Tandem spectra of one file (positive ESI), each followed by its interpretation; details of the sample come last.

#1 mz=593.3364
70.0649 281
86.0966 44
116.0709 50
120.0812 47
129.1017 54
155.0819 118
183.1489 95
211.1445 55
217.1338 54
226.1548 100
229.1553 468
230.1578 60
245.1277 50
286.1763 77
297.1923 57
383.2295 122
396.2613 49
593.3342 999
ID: Small ions: 116.0709 C5H10NO2+, 86.0966 C5H12N+, 70.0649 C4H8N+. Ranked ion formulas (unconfirmed): C30H49N4O6S+, score 0.09. RT 302 s.

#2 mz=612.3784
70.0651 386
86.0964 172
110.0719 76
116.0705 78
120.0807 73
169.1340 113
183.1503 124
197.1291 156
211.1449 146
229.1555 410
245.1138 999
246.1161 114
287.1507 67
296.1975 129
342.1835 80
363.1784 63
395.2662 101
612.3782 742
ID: Small ions: 169.1340 C9H17N2O+, 116.0705 C5H10NO2+, 86.0964 C5H12N+, 70.0651 C4H8N+. RT 366 s.

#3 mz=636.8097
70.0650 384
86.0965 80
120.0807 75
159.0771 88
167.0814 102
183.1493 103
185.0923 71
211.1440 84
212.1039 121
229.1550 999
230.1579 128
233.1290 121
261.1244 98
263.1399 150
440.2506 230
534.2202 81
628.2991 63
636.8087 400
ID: Small ions: 167.0814 C8H11N2O2+, 86.0965 C5H12N+, 70.0650 C4H8N+. RT 344 s.

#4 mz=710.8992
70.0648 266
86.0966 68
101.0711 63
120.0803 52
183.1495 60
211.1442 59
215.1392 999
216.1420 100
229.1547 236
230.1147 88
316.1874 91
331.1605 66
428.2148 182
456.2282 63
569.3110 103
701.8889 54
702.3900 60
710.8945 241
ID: Small ions: 101.0711 C4H9N2O+, 86.0966 C5H12N+, 70.0648 C4H8N+. RT 367 s.

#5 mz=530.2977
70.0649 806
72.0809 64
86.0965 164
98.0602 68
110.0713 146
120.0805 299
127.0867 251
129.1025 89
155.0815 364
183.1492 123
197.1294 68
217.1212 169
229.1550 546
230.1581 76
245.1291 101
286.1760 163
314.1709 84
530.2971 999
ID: [M+H]+ of C27H39N5O6; a weak lead is CCC(C)C(NC(=O)C1CCCN1C(=O)CNC(=O)C1CCCN1C(=O)C(N)Cc1ccccc1)C(=O)O or something close to it. Class: Polypeptides. (p = 0.52). RT 221 s.
Peak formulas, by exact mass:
m/z 70.0649 C4H8N+
m/z 72.0809 C4H10N+
m/z 86.0965 C5H12N+
m/z 98.0602 C5H8NO+
m/z 110.0713 C5H8N3+
m/z 127.0867 C6H11N2O+
m/z 129.1025 C6H13N2O+
m/z 155.0815 C7H11N2O2+
m/z 217.1212 C14H17O2+
m/z 229.1550 C11H21N2O3+
m/z 245.1291 C14H17N2O2+
m/z 286.1760 C13H24N3O4+
m/z 314.1709 C14H24N3O5+
m/z 530.2971 C27H40N5O6+ precursor
Possible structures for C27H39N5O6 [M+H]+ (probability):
CCC(C)C(NC(=O)C1CCCN1C(=O)CNC(=O)C1CCCN1C(=O)C(N)Cc1ccccc1)C(=O)O: 0.40
CC(C)CC(NC(=O)C1CCCN1C(=O)CNC(=O)C1CCCN1C(=O)C(N)Cc1ccccc1)C(=O)O (in silico): 0.04
something else: 0.56

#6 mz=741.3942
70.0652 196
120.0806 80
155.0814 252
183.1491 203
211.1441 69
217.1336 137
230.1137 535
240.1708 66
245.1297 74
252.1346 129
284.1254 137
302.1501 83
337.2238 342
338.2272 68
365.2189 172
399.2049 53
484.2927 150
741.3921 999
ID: Ion C36H53N8O9+, likely [M+H]+ of C36H52N8O9; structure open. (p = 0.86). RT 219 s.
Peak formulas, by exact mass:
m/z 70.0652 C4H8N+
m/z 155.0814 C7H11N2O2+
m/z 217.1336 C13H17N2O+
m/z 240.1708 C12H22N3O2+
m/z 252.1346 C12H18N3O3+
m/z 284.1254 C13H14N7O+
m/z 302.1501 C16H20N3O3+
m/z 337.2238 C17H29N4O3+
Possible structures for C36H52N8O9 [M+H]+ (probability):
CCC(C)C(NC(=O)C1CCCN1C(=O)CNC(=O)C1CCCN1C(=O)C(N)Cc1ccccc1)C(=O)N1CCCC1C(=O)NC(CC(N)=O)C(=O)O: 0.47
something else: 0.53

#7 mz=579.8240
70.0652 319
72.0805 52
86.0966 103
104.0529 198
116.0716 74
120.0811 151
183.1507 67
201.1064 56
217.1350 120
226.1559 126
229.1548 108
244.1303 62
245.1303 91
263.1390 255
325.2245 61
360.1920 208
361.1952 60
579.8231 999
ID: Small ions: 86.0966 C5H12N+, 72.0805 C4H10N+, 70.0652 C4H8N+. RT 366 s.

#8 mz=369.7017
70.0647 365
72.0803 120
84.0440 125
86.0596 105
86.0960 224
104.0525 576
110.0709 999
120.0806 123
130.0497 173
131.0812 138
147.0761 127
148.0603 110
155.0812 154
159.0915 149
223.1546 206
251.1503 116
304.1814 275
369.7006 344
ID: Small ions: 159.0915 C10H11N2+, 155.0812 C7H11N2O2+, 147.0761 C5H11N2O3+, 131.0812 C5H11N2O2+, 130.0497 C5H8NO3+, 110.0709 C5H8N3+, 86.0960 C5H12N+, 86.0596 C4H8NO+, 84.0440 C4H6NO+, 72.0803 C4H10N+, 70.0647 C4H8N+. RT 212 s.

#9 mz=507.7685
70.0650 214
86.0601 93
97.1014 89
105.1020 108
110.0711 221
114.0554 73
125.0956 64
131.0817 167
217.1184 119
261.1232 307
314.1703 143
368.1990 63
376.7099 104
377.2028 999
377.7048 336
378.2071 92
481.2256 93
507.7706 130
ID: Small ions: 131.0817 C5H11N2O2+, 114.0554 C5H8NO2+, 110.0711 C5H8N3+, 105.1020 C4H13N2O+, 97.1014 C7H13+, 86.0601 C4H8NO+, 70.0650 C4H8N+. RT 117 s.

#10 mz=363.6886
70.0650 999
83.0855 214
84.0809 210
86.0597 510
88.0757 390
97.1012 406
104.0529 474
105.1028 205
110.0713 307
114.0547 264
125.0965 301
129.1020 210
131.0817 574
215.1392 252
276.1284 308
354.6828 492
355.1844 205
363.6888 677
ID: Small ions: 129.1020 C6H13N2O+, 125.0965 C8H13O+, 114.0547 C5H8NO2+, 105.1028 C4H13N2O+, 97.1012 C7H13+, 88.0757 C4H10NO+, 86.0597 C4H8NO+, 84.0809 C5H10N+, 83.0855 C6H11+, 70.0650 C4H8N+. RT 220 s.

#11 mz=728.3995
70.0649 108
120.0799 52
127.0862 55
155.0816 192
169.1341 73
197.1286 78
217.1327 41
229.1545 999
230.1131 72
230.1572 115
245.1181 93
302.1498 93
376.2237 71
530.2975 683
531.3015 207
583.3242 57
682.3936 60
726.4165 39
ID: Tentative composition C36H54N7O9+. (p = 0.62). RT 295 s.
Peak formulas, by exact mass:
m/z 70.0649 C4H8N+
m/z 127.0862 C6H11N2O+
m/z 155.0816 C7H11N2O2+
m/z 169.1341 C9H17N2O+
m/z 197.1286 C10H17N2O2+
m/z 217.1327 C13H17N2O+
m/z 229.1545 C11H21N2O3+
m/z 230.1131 C9H16N3O4+
m/z 302.1498 C16H20N3O3+
m/z 530.2975 C27H40N5O6+
m/z 682.3936 C35H52N7O7+ (loss of CH2O2)

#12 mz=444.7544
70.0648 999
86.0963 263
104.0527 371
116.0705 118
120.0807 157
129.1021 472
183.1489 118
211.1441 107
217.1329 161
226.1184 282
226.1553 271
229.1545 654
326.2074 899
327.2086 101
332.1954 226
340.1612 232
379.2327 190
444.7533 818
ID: Small ions: 129.1021 C6H13N2O+, 116.0705 C5H10NO2+, 86.0963 C5H12N+, 70.0648 C4H8N+. RT 301 s.

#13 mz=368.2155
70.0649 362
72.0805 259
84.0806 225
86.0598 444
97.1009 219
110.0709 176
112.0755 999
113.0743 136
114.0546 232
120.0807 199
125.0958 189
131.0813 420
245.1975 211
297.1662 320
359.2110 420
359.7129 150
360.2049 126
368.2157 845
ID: Small ions: 131.0813 C5H11N2O2+, 125.0958 C8H13O+, 114.0546 C5H8NO2+, 112.0755 C6H10NO+, 110.0709 C5H8N3+, 97.1009 C7H13+, 86.0598 C4H8NO+, 84.0806 C5H10N+, 72.0805 C4H10N+, 70.0649 C4H8N+. RT 204 s.

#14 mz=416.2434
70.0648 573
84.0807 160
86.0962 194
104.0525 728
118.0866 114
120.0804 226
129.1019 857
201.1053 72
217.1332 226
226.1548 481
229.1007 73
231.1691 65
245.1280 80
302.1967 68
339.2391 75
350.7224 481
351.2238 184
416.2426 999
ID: Small ions: 129.1019 C6H13N2O+, 118.0866 C5H12NO2+, 86.0962 C5H12N+, 84.0807 C5H10N+, 70.0648 C4H8N+. RT 299 s.

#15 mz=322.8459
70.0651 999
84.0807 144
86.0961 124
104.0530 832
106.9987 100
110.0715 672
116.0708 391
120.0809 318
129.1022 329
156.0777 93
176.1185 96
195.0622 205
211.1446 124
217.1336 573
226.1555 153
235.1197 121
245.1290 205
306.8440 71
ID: Small ions: 116.0708 C5H10NO2+, 86.0961 C5H12N+, 84.0807 C5H10N+, 70.0651 C4H8N+. RT 243 s.

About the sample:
Organism: Burkholderia
Acquired on: impact
Strain: Burkholderia multivorans CF-2
Time: 24 h
Extract: solid-phase extraction
Medium: LB
Title: Burkholderia trimethoprim LB
Accession: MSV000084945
